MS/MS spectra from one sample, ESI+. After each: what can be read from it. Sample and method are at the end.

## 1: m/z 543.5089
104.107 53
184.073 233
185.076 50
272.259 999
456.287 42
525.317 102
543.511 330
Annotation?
Tentative composition C32H67N2O4+. Confidence 0.67. Observed at 61 s.
Peak assignments: 543.511 C32H67N2O4+ precursor | 272.259 C16H34NO2+ | 104.107 C5H14NO+

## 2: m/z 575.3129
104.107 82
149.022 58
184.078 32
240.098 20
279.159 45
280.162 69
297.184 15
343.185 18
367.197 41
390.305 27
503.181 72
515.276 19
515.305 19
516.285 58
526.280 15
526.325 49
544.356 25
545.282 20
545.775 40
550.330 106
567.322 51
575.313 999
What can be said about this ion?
Fragments with one fitting formula: 104.107 C5H14NO+. Observed at 71 s.

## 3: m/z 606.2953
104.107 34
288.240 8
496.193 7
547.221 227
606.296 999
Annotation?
Tentatively the lipid LPC 22:6 (C30H50NO7P, [M+K]+). Another ion of the same compound would help confirm this. Confidence 0.66. Observed at 71 s.
Peak assignments: 606.296 C30H50KNO7P+ precursor | 547.221 C27H41KO7P+ | 104.107 C5H14NO+

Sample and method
Source: Rattus norvegicus
Study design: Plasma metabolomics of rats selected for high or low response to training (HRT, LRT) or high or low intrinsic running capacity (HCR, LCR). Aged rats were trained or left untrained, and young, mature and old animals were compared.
Run details: time: 4 week of age; method: RP LC-QTOF; material: plasma; strain: low capacity runner (LCR); sex: Male; treatment: untrained control
Title: Metabolomics Workbench ST000759 - GNPS - Age and exercise effect on metabolomics in rats
Tags: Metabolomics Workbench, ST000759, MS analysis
